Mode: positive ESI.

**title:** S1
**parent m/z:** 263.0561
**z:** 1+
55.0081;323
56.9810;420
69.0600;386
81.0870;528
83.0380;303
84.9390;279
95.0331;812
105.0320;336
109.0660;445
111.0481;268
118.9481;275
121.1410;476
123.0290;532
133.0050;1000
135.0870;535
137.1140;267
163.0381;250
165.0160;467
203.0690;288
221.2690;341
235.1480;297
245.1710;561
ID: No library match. Formula: undetermined. Observed at 799 s.

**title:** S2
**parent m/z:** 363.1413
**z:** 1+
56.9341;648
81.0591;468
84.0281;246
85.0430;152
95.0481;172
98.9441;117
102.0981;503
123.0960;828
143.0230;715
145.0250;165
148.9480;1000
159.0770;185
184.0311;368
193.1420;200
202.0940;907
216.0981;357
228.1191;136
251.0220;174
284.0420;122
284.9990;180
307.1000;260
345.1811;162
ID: Tentative composition C17H24NaO7+. This ion alone may not settle the call. Some main peaks are unassigned, so the spectrum may be mixed. Observed at 799 s.

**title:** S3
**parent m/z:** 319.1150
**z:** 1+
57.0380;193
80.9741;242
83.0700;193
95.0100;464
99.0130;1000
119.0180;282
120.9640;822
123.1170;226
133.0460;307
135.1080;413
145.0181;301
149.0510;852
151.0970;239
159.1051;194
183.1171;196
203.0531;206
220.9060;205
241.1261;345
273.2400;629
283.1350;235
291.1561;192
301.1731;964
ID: Tentative composition C15H20NaO6+. Some main peaks are unassigned, so the spectrum may be mixed. Observed at 799 s.

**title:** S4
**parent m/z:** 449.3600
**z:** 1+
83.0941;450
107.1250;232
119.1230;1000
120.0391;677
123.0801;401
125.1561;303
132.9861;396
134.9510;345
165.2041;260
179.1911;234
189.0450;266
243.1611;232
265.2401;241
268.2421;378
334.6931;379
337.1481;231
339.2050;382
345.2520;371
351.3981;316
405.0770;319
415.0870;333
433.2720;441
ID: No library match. Formula: undetermined. Observed at 800 s.

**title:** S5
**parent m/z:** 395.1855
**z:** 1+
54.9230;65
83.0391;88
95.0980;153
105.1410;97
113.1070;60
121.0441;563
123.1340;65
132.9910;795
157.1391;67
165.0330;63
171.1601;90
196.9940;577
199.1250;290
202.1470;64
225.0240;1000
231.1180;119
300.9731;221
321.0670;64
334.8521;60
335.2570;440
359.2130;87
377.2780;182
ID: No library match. Formula: undetermined. Observed at 803 s.

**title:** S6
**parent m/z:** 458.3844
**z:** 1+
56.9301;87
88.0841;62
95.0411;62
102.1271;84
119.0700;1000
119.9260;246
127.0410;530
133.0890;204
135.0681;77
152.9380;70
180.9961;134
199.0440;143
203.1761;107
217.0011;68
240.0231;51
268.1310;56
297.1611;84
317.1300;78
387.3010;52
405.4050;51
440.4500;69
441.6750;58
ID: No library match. Formula: undetermined. Observed at 803 s.

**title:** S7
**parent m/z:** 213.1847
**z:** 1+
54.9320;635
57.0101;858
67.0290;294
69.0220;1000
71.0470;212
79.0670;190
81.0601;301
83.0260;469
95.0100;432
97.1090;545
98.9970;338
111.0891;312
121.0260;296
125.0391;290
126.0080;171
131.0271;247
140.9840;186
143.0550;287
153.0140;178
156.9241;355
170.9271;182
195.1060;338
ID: Tentative composition C13H25O2+. Some main peaks are unassigned, so the spectrum may be mixed. Observed at 806 s.

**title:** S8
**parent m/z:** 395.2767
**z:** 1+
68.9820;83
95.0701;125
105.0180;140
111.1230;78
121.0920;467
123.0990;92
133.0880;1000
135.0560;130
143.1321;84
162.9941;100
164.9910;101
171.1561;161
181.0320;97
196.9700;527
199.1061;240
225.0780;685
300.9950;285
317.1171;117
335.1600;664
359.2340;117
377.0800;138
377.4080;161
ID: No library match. Formula: undetermined. Observed at 807 s.

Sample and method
Species: Homo sapiens
Instrument: Orbitrap Eclipse
Material: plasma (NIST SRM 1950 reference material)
Method: MS/MS in quadrupole linear ion trap
Study: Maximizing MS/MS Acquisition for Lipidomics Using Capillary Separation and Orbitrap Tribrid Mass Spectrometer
